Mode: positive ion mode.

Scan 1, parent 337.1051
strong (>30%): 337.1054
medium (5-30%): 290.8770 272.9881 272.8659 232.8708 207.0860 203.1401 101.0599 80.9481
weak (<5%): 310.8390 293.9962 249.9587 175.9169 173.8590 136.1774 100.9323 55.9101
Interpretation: Composition C18H18NaO5+; not identified further. This ion alone may not settle the call. Observed at 495 s.

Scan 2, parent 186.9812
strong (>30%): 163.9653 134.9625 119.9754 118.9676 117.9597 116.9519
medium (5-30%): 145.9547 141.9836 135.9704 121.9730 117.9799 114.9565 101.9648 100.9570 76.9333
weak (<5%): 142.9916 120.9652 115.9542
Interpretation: Reads as inorganic or metal-containing ion. Observed at 496 s.

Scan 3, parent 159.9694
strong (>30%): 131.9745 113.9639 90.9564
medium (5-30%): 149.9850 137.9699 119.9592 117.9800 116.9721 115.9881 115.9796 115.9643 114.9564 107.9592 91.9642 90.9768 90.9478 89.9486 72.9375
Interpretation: Reads as inorganic or metal-containing ion. Observed at 494 s.

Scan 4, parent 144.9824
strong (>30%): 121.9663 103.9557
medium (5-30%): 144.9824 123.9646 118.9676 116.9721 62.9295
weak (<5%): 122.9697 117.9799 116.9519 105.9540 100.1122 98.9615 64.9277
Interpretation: Reads as inorganic or metal-containing ion. Observed at 494 s.

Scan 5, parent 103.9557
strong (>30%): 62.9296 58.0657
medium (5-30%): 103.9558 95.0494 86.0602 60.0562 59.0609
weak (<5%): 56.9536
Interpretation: No formula scored well. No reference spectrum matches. Observed at 496 s.

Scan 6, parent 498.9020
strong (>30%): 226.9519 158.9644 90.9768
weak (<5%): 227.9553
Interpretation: Reads as salt cluster ion (C7H3O10F6Na6+). Observed at 491 s.

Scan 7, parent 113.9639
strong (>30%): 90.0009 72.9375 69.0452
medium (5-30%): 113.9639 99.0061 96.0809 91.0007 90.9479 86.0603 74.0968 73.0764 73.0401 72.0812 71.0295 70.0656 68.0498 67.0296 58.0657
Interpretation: Reads as iron adduct ion (FeC2H4NO+). A better scan would help confirm this. Observed at 496 s.

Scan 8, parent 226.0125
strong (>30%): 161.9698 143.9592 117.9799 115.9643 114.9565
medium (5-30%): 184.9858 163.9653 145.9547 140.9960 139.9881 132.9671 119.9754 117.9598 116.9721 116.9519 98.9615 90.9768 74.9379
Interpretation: Reads as inorganic or metal-containing ion. Observed at 495 s.

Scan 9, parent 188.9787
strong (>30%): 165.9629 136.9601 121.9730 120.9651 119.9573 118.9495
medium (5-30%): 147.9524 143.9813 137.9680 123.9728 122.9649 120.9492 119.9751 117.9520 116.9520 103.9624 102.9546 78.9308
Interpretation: Reads as inorganic or metal-containing ion. Observed at 494 s.

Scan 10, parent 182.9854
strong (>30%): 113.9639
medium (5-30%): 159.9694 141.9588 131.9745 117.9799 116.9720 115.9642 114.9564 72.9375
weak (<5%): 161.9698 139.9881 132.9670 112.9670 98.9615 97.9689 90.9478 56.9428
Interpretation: Reads as inorganic or metal-containing ion. Observed at 495 s.

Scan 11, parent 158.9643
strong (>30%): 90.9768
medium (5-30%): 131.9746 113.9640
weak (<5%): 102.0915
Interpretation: Reads as inorganic or metal-containing ion. Observed at 492 s.

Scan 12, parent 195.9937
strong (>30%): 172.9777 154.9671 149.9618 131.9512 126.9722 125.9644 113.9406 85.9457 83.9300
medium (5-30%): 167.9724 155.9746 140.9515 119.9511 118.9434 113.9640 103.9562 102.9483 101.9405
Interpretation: Reads as inorganic or metal-containing ion. Observed at 496 s.

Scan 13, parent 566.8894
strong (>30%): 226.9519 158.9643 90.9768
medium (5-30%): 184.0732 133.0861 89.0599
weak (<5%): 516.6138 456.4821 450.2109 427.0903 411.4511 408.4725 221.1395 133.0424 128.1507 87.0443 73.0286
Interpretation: Reads as inorganic or metal-containing ion. Observed at 491 s.

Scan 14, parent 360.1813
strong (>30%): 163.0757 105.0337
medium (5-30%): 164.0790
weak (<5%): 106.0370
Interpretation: [M+NH4]+ of C20H22O5; best candidate, uncertain: Di(propylene glycol) dibenzoate, CC(COCC(C)OC(=O)c1ccccc1)OC(=O)c1ccccc1. Class: Benzene and substituted derivatives. Observed at 497 s.
Chance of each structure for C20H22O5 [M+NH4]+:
- Di(propylene glycol) dibenzoate, CC(COCC(C)OC(=O)c1ccccc1)OC(=O)c1ccccc1: 63%
- 2-(2-benzoyloxypropoxy)propyl benzoate, CC(COC(=O)c1ccccc1)OCC(C)OC(=O)c1ccccc1: 14%
- 2-(1-benzoyloxypropan-2-yloxy)propyl benzoate, CC(COC(=O)c1ccccc1)OC(C)COC(=O)c1ccccc1: 6%
- 3-(3-benzoyloxypropoxy)propyl benzoate, O=C(OCCCOCCCOC(=O)c1ccccc1)c1ccccc1: 4%
- other: 13%
Peaks:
- 163.0757 C10H11O2+
- 105.0337 C7H5O+

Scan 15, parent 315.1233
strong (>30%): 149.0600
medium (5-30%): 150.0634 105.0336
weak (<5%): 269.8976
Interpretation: C18H19O5+; most likely C18H18O5 as [M+H]+. No structure assigned. A better scan would help confirm this. Observed at 493 s.
Chance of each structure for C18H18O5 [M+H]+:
- Diethylene glycol dibenzoate, O=C(OCCOCCOC(=O)c1ccccc1)c1ccccc1: 31%
- other: 69%
Peaks:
- 149.0600 C9H9O2+
- 105.0336 C7H5O+

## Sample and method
Mass spectrometer: Q Exactive
Study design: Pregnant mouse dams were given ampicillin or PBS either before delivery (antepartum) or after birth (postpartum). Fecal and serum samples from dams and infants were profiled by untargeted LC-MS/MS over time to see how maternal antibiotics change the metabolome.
Method: C18 positive mode DDA Q Exactive
Run type: blank
Data set: Maternal Infant Mouse Antibiotics
